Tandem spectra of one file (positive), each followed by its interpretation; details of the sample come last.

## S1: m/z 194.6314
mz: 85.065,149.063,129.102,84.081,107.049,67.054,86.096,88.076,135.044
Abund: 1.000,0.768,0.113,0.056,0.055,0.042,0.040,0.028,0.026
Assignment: No confident formula. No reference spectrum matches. Observed at 1.5 min.

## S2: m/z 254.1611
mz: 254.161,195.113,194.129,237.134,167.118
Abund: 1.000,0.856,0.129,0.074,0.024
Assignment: [M+H]+ of C11H19N5O2; a weak lead is Verpacamide A, NC(N)=NCCCC1NC(=O)C2CCCN2C1=O or something close to it. Estimated probability 0.60. Observed at 1.6 min.
Fragment ions: m/z 194.129 C10H16N3O+; m/z 195.113 C10H15N2O2+; m/z 237.134 C11H17N4O2+; m/z 254.161 C11H20N5O2+ precursor
Possible structures for C11H19N5O2 [M+H]+ (probability): 0.60 Verpacamide A, NC(N)=NCCCC1NC(=O)C2CCCN2C1=O; 0.40 something else

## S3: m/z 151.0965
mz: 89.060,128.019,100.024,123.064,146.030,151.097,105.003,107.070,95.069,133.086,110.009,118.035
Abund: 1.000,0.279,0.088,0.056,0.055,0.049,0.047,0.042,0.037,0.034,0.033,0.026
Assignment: [M+H]+ of C6H14O4, probably Triethylene glycol, OCCOCCOCCO. Likely class: Organooxygen compounds. Estimated probability 0.79. Observed at 1.6 min.
Fragment ions: m/z 89.060 C4H9O2+ (piece *CCOCCO); m/z 107.070 C4H11O3+; m/z 151.097 C6H15O4+ precursor
Possible structures for C6H14O4 [M+H]+ (probability): 0.79 Triethylene glycol, OCCOCCOCCO; 0.21 something else

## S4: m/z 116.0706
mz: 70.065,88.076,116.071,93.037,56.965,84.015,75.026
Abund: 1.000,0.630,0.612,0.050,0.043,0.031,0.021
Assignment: C5H10NO2+; most likely C5H9NO2 as [M+H]+. No structure assigned. Estimated probability 0.84. Observed at 1.6 min.
Fragment ions: m/z 70.065 C4H8N+; m/z 88.076 C4H10NO+; m/z 116.071 C5H10NO2+ precursor

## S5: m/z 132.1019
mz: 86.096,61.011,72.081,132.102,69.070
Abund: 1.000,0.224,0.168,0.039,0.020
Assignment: [M+H]+ of C6H13NO2; a weak lead is Leucine, CC(C)CC(N)C(=O)O or something close to it. Estimated probability 0.54. Observed at 1.6 min.
Fragment ions: m/z 72.081 C4H10N+; m/z 86.096 C5H12N+; m/z 132.102 C6H14NO2+ precursor
Possible structures for C6H13NO2 [M+H]+ (probability): 0.54 Leucine, CC(C)CC(N)C(=O)O; 0.09 Isoleucine, CCC(C)C(N)C(=O)O; 0.37 something else

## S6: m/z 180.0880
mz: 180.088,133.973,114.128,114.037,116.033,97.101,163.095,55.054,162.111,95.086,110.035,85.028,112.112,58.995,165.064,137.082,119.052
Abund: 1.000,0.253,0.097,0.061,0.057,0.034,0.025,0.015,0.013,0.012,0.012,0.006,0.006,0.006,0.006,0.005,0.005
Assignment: Best ion formula, uncertain: C7H10N5O+. The call may need more than this one scan. Observed at 1.6 min.

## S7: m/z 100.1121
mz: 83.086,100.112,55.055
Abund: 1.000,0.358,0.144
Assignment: Composition C6H14N+; not identified further. Likely class: Organonitrogen compounds. Estimated probability 1.00. Observed at 1.7 min.
Fragment ions: m/z 55.055 C4H7+; m/z 83.086 C6H11+; m/z 100.112 C6H14N+ precursor

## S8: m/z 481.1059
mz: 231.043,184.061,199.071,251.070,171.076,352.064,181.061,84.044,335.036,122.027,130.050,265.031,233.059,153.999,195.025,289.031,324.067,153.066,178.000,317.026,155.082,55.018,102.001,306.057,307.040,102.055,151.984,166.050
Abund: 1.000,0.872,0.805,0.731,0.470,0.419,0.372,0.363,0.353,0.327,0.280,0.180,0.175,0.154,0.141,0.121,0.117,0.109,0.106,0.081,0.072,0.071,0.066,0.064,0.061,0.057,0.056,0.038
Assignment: C16H25N4O9S2+; most likely C16H24N4O9S2 as [M+H]+. No structure assigned. Likely class: Carboxylic acids and derivatives. Estimated probability 0.72. Observed at 1.7 min.
Fragment ions: m/z 55.018 C3H3O+; m/z 84.044 C4H6NO+; m/z 102.001 C3H4NOS+; m/z 102.055 C4H8NO2+; m/z 122.027 C3H8NO2S+; m/z 130.050 C5H8NO3+; m/z 153.066 C7H9N2O2+; m/z 155.082 C7H11N2O2+; m/z 171.076 C7H11N2O3+; m/z 178.000 C5H8NO2S2+; m/z 181.061 C8H9N2O3+; m/z 184.061 C8H10NO4+; m/z 199.071 C8H11N2O4+; m/z 233.059 C8H13N2O4S+; m/z 317.026 C11H13N2O5S2+; m/z 335.036 C11H15N2O6S2+; m/z 352.064 C11H18N3O6S2+

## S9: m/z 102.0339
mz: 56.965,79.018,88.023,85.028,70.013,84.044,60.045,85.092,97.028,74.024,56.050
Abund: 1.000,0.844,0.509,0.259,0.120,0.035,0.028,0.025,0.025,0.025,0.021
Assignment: No confident formula. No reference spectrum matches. Observed at 1.7 min.

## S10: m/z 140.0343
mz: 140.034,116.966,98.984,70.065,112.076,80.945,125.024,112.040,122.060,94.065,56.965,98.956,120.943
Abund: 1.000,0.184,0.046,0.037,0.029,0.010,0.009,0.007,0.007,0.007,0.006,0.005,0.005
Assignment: Best ion formula, uncertain: C6H6NO3+. Observed at 1.8 min.

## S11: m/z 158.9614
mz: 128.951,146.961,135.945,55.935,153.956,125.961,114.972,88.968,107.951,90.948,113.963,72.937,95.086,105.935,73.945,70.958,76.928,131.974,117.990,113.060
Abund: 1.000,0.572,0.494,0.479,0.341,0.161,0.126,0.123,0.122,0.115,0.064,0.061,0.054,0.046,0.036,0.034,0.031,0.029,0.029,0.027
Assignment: Reads as inorganic or metal-containing ion. Estimated probability 0.80. Observed at 1.8 min.

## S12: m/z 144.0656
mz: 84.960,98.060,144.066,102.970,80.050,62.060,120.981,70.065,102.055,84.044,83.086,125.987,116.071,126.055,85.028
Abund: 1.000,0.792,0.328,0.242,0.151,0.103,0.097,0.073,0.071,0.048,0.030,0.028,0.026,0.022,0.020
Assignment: Composition C6H10NO3+; not identified further. Observed at 1.8 min.

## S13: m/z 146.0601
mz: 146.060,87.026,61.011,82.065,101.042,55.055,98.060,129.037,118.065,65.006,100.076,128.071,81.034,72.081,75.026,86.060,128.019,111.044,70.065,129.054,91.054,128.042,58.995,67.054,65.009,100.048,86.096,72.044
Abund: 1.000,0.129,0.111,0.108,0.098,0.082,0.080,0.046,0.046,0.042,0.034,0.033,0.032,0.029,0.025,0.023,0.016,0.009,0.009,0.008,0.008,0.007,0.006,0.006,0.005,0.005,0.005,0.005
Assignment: Best ion formula, uncertain: C9H8NO+. Possibly formed in the source. Observed at 1.8 min.

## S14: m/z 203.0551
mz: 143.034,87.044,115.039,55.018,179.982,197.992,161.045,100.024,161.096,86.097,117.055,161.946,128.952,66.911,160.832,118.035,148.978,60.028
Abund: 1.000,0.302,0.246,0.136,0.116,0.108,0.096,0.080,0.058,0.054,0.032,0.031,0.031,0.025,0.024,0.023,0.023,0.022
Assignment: C8H11O6+; most likely C8H10O6 as [M+H]+. No structure assigned. Estimated probability 0.84. Observed at 1.9 min.
Fragment ions: m/z 55.018 C3H3O+; m/z 87.044 C4H7O2+; m/z 115.039 C5H7O3+; m/z 143.034 C6H7O4+; m/z 161.045 C6H9O5+
Possible structures for C8H10O6 [M+H]+ (probability): 0.08 dimethyl 2,5-dioxohexanedioate, COC(=O)C(=O)CCC(=O)C(=O)OC; 0.04 COC(=O)C1OC1C1OC1C(=O)OC; 0.88 something else

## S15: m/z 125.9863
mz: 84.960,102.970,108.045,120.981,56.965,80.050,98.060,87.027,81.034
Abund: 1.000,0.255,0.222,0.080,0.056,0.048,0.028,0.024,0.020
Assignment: Likely calcium adduct ion: CaC3H4NO2+. Estimated probability 0.65. Observed at 1.9 min.

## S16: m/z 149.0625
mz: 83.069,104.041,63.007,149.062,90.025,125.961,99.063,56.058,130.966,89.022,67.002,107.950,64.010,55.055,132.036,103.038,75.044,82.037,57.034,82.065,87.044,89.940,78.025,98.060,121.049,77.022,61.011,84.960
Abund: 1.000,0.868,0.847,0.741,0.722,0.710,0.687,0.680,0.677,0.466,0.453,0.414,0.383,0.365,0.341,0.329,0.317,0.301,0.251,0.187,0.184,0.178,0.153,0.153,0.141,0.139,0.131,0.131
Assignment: Precursor loses NH3 to 132.036, CH3NO to 104.041. By mass alone: 87.044 C4H7O2+, 75.044 C3H7O2+, 57.034 C3H5O+, 55.055 C4H7+. No confident formula. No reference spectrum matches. Observed at 2.0 min.

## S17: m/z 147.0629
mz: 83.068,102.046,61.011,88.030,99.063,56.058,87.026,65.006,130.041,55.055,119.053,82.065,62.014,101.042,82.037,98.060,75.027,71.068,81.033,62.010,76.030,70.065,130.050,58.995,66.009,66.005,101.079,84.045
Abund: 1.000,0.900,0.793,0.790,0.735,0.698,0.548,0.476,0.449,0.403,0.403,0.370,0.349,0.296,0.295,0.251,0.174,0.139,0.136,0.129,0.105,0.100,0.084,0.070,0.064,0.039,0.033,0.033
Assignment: By mass alone: 82.065 C5H8N+, 70.065 C4H8N+. No confident formula. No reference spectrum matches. Observed at 2.0 min.

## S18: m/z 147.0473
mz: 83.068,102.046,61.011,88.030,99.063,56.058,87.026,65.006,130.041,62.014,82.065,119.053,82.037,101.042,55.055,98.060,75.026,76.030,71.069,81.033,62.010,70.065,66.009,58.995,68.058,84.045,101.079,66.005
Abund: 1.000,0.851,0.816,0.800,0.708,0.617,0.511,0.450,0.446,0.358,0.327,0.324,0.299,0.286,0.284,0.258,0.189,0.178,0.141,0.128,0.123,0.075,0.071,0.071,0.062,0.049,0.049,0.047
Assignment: Composition C6H11O2S+; not identified further. This ion alone may not settle the call. Some main peaks are unassigned, so the spectrum may be mixed. Observed at 2.0 min.

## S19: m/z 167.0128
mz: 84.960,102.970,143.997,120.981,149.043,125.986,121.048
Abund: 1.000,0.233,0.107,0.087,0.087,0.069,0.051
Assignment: Reads as inorganic or metal-containing ion. Estimated probability 0.80. Observed at 2.1 min.

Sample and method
Sample origin: Arabidopsis thaliana
Instrument: Q Exactive
Genotype: tt4-2 mutant expressing kava SPS2
Study: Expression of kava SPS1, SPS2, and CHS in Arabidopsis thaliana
